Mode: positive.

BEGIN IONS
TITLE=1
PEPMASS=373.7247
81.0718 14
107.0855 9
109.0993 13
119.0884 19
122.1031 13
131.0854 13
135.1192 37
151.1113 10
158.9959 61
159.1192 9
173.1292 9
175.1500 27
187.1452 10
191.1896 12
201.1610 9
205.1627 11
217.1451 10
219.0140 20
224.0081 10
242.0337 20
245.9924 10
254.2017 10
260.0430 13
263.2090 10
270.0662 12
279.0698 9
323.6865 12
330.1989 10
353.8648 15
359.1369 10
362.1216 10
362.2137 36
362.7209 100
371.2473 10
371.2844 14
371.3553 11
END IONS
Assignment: Small ions: 131.0854 C10H11+, 107.0855 C8H11+. Elutes at 9.0 min.

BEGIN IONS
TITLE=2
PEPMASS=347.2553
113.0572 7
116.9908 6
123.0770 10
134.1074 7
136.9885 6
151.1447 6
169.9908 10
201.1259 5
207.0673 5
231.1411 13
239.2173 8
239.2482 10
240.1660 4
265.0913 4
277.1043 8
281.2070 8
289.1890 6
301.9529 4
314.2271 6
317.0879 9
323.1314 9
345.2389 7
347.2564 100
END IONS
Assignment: Best ion formula, uncertain: C20H36NaO3+. Another ion of the same compound would help confirm this. Elutes at 9.1 min.

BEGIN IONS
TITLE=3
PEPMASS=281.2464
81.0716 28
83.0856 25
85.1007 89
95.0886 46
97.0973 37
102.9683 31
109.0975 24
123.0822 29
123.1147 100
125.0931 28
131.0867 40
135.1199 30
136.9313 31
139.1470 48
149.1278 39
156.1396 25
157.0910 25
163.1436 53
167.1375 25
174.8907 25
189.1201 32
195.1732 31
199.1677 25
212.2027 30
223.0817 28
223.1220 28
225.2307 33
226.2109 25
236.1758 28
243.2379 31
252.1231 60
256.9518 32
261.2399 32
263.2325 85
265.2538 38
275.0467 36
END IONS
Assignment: Neutral losses: HF to 261.2399. Small ions: 139.1470 C10H19+, 85.1007 C6H13+, 83.0856 C6H11+. Elutes at 9.3 min.

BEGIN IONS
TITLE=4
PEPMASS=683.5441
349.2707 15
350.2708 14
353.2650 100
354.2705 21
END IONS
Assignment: Best ion formula, uncertain: C38H76NaO8+. Confidence 0.65. Elutes at 9.4 min.

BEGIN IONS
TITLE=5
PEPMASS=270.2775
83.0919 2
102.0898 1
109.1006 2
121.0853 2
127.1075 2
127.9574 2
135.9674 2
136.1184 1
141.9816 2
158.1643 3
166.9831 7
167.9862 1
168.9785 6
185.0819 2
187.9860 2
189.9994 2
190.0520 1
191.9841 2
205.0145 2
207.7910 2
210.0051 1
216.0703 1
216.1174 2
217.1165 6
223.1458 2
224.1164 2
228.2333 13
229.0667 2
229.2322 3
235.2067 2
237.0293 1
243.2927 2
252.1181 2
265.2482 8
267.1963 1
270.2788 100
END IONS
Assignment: Best ion formula, uncertain: C17H36NO+. A better scan would help confirm this. Elutes at 9.5 min.

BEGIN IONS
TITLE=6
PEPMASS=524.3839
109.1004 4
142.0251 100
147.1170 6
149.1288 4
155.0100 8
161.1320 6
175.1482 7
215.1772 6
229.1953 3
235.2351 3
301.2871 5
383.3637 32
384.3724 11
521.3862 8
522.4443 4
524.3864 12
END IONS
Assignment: Main product ions: 383.3637 C28H47+, 142.0251 C2H9NO4P+. Likely formula C30H54NO4P ([M+H]+, ion C30H55NO4P+). Likely class: Steroids and steroid derivatives. Confidence 0.86. Elutes at 9.5 min.
Possible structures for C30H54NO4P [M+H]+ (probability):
  0.09 CC(C)C(C)CCC(C)C1CCC2C3CC=C4CC(OP(=O)(O)OCCN)CCC4(C)C3CCC12C (in silico)
  0.04 CC(C)CCCCC(C)C1CCC2C3CC=C4CC(OP(=O)(O)OCCN)CCC4(C)C3CCC12C (in silico)
  0.87 not listed

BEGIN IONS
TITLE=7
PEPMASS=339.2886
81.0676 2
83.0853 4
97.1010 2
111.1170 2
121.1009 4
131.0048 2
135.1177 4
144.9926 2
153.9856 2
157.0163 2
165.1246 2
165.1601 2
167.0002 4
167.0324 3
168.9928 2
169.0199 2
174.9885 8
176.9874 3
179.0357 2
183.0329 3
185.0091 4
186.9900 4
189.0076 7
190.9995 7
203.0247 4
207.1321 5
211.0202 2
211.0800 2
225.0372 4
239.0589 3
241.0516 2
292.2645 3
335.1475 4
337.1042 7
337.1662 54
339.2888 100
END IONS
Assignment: Best ion formula, uncertain: C21H39O3+. A better scan would help confirm this. Elutes at 9.6 min.

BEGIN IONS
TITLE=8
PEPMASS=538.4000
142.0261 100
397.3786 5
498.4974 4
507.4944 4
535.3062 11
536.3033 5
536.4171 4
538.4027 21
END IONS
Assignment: [M+H]+ of C31H56NO4P; a weak lead is CCC(CCC(C)C1CCC2C3CC=C4CC(OP(=O)(O)OCCN)CCC4(C)C3CCC12C)C(C)C or something close to it. A better scan would help confirm this. Confidence 0.64. Elutes at 9.7 min.
Possible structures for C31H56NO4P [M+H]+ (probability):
  0.32 CCC(CCC(C)C1CCC2C3CC=C4CC(OP(=O)(O)OCCN)CCC4(C)C3CCC12C)C(C)C
  0.68 not listed

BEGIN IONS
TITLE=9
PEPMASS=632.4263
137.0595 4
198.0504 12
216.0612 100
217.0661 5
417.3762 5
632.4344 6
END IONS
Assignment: Candidate ion formulas, none certain: C31H64NNaO8P+ (80% of fragment height). Elutes at 9.7 min.

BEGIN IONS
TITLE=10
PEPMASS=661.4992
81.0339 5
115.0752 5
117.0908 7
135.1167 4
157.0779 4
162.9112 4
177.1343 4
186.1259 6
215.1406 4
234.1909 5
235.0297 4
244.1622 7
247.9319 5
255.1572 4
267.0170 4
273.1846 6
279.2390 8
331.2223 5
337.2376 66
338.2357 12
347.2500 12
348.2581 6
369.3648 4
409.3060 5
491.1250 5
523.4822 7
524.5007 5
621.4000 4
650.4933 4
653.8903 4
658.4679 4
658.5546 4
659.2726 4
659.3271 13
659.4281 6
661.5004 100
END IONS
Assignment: Small ions: 135.1167 C10H15+, 81.0339 C5H5O+. Elutes at 10.5 min.

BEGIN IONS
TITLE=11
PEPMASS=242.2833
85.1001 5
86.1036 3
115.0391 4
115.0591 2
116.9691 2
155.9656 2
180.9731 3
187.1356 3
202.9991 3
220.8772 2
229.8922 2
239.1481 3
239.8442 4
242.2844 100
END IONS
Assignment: Ion formula C16H36N+; adduct and structure open. A better scan would help confirm this. Elutes at 10.7 min.

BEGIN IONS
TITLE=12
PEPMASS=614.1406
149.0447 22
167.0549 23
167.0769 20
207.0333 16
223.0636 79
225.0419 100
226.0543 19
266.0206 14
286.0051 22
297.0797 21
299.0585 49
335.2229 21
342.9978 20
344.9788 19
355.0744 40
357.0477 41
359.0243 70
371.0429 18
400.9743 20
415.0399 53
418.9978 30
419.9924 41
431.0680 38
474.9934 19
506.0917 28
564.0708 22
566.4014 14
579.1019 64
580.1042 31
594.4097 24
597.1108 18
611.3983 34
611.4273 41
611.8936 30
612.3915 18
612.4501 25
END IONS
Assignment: Neutral losses: NH3 to 597.1108, H2O + NH3 to 579.1019. Elutes at 11.1 min.

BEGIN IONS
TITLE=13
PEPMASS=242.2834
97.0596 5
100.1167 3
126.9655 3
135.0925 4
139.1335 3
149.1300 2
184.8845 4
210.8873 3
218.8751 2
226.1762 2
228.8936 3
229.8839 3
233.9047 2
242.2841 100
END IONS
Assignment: Best ion formula, uncertain: C16H36N+. A better scan would help confirm this. Elutes at 11.3 min.

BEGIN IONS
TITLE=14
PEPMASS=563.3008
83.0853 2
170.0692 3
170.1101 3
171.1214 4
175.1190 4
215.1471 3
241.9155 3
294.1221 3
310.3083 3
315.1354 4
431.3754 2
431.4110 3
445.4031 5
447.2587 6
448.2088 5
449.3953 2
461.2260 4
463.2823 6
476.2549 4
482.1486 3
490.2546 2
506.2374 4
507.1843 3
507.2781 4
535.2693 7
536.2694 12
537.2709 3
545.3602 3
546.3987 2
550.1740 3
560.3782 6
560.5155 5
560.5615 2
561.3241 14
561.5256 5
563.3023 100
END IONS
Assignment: Neutral losses: C2H4 to 535.2693. Small ions: 83.0853 C6H11+. Elutes at 11.5 min.

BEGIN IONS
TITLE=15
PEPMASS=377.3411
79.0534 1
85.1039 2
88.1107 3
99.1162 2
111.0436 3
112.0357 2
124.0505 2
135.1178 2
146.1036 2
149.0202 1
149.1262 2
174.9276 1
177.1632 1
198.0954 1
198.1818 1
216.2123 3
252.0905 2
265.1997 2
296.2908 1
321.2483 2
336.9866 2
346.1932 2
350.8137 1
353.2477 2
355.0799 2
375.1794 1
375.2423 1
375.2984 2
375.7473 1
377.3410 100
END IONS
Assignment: Small ions: 99.1162 C7H15+, 88.1107 C5H14N+. Elutes at 11.9 min.

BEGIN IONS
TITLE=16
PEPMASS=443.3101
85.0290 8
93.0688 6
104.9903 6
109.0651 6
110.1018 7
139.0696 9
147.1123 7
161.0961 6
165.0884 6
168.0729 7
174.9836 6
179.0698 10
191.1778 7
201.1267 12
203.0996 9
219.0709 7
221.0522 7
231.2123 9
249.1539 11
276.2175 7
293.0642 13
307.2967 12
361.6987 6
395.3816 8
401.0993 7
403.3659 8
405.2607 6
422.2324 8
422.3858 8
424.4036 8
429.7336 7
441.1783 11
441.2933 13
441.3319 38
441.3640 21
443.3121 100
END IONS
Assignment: Small ions: 109.0651 C7H9O+, 85.0290 C4H5O2+. Elutes at 12.4 min.

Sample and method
Species: Mus musculus
Mass spectrometer: maXis
Sample metadata: material: feces
Title: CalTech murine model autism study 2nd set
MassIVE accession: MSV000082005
